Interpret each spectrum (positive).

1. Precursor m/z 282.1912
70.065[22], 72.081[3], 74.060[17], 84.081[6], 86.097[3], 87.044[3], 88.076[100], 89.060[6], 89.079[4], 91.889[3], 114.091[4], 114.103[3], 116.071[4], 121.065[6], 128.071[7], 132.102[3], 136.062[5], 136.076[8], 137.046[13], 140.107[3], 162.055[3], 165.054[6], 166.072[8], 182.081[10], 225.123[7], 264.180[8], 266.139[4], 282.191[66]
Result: Likely formula C12H27NO6 ([M+H]+, ion C12H28NO6+). This scan alone may not settle the call. Elutes at 0.5 min.
Annotated peaks: 70.065 C4H8N+; 74.060 C3H8NO+; 84.081 C5H10N+; 88.076 C4H10NO+; 89.060 C4H9O2+; 114.091 C6H12NO+; 121.065 C8H9O+; 128.071 C6H10NO2+; 136.076 C8H10NO+; 264.180 C12H26NO5+; 282.191 C12H28NO6+ precursor
Ranked candidates for C12H27NO6 [M+H]+: OCCNCCOCCOCCOCCOCCO: 0.29; OCCOCCOCCOCCN(CCO)CCO: 0.20; none of these: 0.51

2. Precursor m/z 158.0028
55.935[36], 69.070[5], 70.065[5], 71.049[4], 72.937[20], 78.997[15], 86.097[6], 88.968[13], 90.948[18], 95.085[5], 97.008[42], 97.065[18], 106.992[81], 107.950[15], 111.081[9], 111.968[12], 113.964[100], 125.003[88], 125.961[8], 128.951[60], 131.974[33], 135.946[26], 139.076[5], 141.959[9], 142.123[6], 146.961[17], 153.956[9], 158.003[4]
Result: Reads as inorganic or metal-containing ion. Elutes at 0.5 min.

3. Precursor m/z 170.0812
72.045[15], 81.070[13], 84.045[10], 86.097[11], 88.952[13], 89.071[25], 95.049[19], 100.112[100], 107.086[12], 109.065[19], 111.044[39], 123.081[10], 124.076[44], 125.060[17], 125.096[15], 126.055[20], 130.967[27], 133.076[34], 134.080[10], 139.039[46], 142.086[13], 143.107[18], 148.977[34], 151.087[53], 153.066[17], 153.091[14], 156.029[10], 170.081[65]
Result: Tentative composition C8H12NO3+. Elutes at 0.5 min.

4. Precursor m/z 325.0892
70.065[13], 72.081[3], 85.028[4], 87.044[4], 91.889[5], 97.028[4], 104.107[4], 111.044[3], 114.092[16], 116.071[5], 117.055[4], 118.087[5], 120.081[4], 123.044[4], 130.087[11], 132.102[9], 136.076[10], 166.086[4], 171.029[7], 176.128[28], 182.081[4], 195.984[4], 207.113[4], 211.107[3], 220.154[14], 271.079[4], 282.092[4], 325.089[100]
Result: Tentative composition C11H21N2O5S2+. This scan alone may not settle the call. Elutes at 0.5 min.
Annotated peaks: 70.065 C4H8N+; 72.081 C4H10N+; 85.028 C4H5O2+; 87.044 C4H7O2+; 97.028 C5H5O2+; 104.107 C5H14NO+; 111.044 C6H7O2+; 114.092 C6H12NO+; 116.071 C5H10NO2+; 117.055 C5H9O3+; 118.087 C5H12NO2+; 120.081 C8H10N+; 123.044 C7H7O2+; 130.087 C6H12NO2+; 132.102 C6H14NO2+; 136.076 C8H10NO+; 166.086 C9H12NO2+; 176.128 C8H18NO3+; 182.081 C9H12NO3+; 207.113 C11H15N2O2+; 211.107 C10H15N2O3+; 271.079 C8H19N2O4S2+; 325.089 C11H21N2O5S2+ precursor

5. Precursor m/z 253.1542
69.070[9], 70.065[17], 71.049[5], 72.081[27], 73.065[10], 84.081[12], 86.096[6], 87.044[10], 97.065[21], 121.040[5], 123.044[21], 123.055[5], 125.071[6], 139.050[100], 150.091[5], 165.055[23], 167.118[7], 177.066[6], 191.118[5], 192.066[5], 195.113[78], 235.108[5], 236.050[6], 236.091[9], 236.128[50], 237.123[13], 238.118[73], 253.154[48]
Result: Tentatively N-(4-aminobutyl)-3-(3,4-dihydroxyphenyl)propanimidic acid, NCCCCNC(=O)CCc1ccc(O)c(O)c1 (C13H20N2O3, [M+H]+). Class: Phenols. This scan alone may not settle the call. Elutes at 0.5 min.
Annotated peaks: 69.070 C5H9+; 70.065 C4H8N+; 71.049 C4H7O+; 72.081 C4H10N+; 73.065 C4H9O+; 84.081 C5H10N+; 86.096 C5H12N+; 87.044 C4H7O2+; 97.065 C6H9O+; 121.040 C6H5N2O+; 123.044 C7H7O2+; 123.055 C6H7N2O+; 125.071 C6H9N2O+; 139.050 C6H7N2O2+; 150.091 C9H12NO+; 165.055 C9H9O3+; 167.118 C9H15N2O+; 191.118 C11H15N2O+; 195.113 C10H15N2O2+; 236.128 C13H18NO3+; 237.123 C12H17N2O3+; 253.154 C13H21N2O3+ precursor
Ranked candidates for C13H20N2O3 [M+H]+: N-(4-aminobutyl)-3-(3,4-dihydroxyphenyl)propanimidic acid, NCCCCNC(=O)CCc1ccc(O)c(O)c1: 0.65; none of these: 0.35

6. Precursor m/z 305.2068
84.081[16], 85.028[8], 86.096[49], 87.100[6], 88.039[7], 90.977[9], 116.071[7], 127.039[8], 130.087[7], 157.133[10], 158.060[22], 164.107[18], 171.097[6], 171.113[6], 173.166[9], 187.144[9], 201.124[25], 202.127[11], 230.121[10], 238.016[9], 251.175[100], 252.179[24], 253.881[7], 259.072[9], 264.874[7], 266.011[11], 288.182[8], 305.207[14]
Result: Tentative formulas, best first: C14H29N2O5+ (score 0.70, explains 59%). The first would be C14H28N2O5 as [M+H]+. Under C14H29N2O5+: main product ions: 251.175 C14H23N2O2+, 201.124 C9H17N2O3+, 187.144 C9H19N2O2+, 173.166 C9H21N2O+, 171.113 C8H15N2O2+, 164.107 C10H14NO+, 158.060 C10H8NO+, 157.133 C8H17N2O+, 130.087 C6H12NO2+, 127.039 C6H7O3+, 116.071 C5H10NO2+, 88.039 C3H6NO2+, 86.096 C5H12N+, 85.028 C4H5O2+, 84.081 C5H10N+. Precursor loses 3 H2O to 251.175. Elutes at 0.5 min.

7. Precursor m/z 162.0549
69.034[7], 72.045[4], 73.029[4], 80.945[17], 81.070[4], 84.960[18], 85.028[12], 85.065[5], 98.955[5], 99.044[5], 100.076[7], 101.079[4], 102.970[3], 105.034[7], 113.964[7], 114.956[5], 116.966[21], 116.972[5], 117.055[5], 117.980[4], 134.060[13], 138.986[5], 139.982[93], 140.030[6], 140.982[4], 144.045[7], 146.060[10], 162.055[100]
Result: Tentative composition C9H8NO2+. Much of the strong signal is not assigned to this ion. Elutes at 0.5 min.

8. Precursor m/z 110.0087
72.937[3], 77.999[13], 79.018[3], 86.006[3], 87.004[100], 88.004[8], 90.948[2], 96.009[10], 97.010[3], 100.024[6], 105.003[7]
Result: Reads as magnesium adduct ion (MgC3H4NO2+). Elutes at 0.5 min.

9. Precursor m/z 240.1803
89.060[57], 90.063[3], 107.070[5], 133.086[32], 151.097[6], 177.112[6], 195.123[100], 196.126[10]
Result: Likely 3,6,9,12-Tetraoxatetradecan-1-ol, CCOCCOCCOCCOCCO (C10H22O5, [M+NH4]+). Class: Organooxygen compounds. Elutes at 0.6 min.
Annotated peaks: 89.060 C4H9O2+; 107.070 C4H11O3+ from *OCCOCCO; 151.097 C6H15O4+ from *OCCOCCOCCO; 177.112 C8H17O4+; 195.123 C8H19O5+
Ranked candidates for C10H22O5 [M+NH4]+: 3,6,9,12-Tetraoxatetradecan-1-ol, CCOCCOCCOCCOCCO: 0.73; none of these: 0.27

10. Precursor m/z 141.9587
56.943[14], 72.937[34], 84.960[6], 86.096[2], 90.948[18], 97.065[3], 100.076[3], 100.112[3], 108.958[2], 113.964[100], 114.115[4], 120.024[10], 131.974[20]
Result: Reads as inorganic or metal-containing ion. Elutes at 0.6 min.

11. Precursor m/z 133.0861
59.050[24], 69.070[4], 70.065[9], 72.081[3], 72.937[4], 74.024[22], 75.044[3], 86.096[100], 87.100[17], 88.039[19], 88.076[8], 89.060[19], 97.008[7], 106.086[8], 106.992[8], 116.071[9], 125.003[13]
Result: Fragments with one fitting formula: 89.060 C4H9O2+, 88.076 C4H10NO+, 88.039 C3H6NO2+, 74.024 C2H4NO2+, 70.065 C4H8N+, 59.050 C3H7O+. Commonly read as 89.060 (polyethylene glycol unit), though other structures fit. Elutes at 0.6 min.

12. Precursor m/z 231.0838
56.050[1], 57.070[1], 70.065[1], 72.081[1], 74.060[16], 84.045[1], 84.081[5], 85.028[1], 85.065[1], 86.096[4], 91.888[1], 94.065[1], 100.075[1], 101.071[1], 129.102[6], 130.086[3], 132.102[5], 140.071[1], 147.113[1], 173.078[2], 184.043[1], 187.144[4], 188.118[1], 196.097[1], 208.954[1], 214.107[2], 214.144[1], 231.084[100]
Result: Fragments with one fitting formula: 94.065 C6H8N+, 85.065 C5H9O+, 84.081 C5H10N+, 84.045 C4H6NO+, 74.060 C3H8NO+, 72.081 C4H10N+, 70.065 C4H8N+, 56.050 C3H6N+. Commonly read as 84.081 (lysine or pipecolate immonium), though other structures fit. Elutes at 0.6 min.

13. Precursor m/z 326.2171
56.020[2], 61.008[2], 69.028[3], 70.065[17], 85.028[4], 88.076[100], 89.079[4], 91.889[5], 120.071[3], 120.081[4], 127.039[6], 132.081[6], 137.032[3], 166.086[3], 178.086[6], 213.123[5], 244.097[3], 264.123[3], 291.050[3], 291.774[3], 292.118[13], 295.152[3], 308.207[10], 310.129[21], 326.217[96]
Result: Likely formula C14H31NO7 ([M+H]+, ion C14H32NO7+). This scan alone may not settle the call. Elutes at 0.6 min.
Annotated peaks: 70.065 C4H8N+; 85.028 C4H5O2+; 88.076 C4H10NO+; 127.039 C6H7O3+; 132.081 C9H10N+; 178.086 C10H12NO2+; 308.207 C14H30NO6+; 326.217 C14H32NO7+ precursor
Ranked candidates for C14H31NO7 [M+H]+: OCCOCCNCCOCCOCCOCCOCCO: 0.17; 2-[bis[2-[2-(2-hydroxyethoxy)ethoxy]ethyl]amino]ethanol, OCCOCCOCCN(CCO)CCOCCOCCO: 0.10; OCCOCCOCCN(CCOCCO)CCOCCO: 0.08; OCCOCCOCCNCCOCCOCCOCCO: 0.08; none of these: 0.57

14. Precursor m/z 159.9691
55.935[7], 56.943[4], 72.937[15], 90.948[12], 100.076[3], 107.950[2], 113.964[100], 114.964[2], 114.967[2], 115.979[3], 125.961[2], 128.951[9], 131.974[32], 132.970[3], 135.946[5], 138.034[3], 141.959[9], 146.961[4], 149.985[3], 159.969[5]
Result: Reads as inorganic or metal-containing ion. Elutes at 0.6 min.

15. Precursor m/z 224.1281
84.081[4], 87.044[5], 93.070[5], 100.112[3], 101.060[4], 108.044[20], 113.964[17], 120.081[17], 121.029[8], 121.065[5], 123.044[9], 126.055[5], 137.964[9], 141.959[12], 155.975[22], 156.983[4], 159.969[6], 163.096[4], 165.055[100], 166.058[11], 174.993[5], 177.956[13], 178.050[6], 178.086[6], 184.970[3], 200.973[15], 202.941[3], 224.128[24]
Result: Tentative composition C12H18NO3+. Elutes at 0.6 min.
Annotated peaks: 87.044 C4H7O2+; 93.070 C7H9+; 108.044 C6H6NO+; 120.081 C8H10N+; 121.029 C7H5O2+; 121.065 C8H9O+; 123.044 C7H7O2+; 126.055 C6H8NO2+; 165.055 C9H9O3+; 178.086 C10H12NO2+; 224.128 C12H18NO3+ precursor

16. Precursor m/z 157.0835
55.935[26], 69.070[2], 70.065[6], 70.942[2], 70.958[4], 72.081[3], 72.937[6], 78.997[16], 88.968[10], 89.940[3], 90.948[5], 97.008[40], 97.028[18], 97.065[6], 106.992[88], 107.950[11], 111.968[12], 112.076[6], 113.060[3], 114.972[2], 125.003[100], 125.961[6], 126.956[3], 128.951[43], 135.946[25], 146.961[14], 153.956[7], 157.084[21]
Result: Tentative composition C6H14NaO3+. This ion alone may not settle the call. Much of the strong signal is not assigned to this ion. Elutes at 0.6 min.

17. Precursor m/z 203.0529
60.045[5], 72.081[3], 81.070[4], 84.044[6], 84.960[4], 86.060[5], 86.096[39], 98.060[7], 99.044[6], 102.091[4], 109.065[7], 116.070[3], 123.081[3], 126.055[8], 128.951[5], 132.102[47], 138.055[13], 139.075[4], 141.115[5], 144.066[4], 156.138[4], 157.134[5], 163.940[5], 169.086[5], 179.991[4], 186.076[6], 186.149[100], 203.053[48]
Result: Fragments with one fitting formula: 138.055 C7H8NO2+, 126.055 C6H8NO2+, 98.060 C5H8NO+, 84.044 C4H6NO+. Elutes at 0.7 min.

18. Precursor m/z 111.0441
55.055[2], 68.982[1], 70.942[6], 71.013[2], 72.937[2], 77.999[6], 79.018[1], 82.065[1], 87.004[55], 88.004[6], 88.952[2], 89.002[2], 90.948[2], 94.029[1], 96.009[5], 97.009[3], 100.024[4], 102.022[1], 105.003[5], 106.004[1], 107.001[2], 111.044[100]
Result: Composition C6H7O2+; not identified further. This scan alone may not settle the call. Elutes at 0.7 min.

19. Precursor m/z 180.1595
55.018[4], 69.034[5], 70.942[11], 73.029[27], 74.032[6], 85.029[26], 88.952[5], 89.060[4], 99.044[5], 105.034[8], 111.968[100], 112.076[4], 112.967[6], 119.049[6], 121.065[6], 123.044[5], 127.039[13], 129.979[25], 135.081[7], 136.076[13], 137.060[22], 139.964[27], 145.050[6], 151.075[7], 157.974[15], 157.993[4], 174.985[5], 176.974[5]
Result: Reads as inorganic or metal-containing ion. This scan alone may not settle the call. Elutes at 0.7 min.

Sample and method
Sample origin: Homo sapiens
Instrument: Q Exactive
Study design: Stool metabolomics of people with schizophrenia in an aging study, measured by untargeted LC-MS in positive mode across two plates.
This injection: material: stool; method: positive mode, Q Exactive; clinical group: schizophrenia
Data set: Schizophrenia and aging study
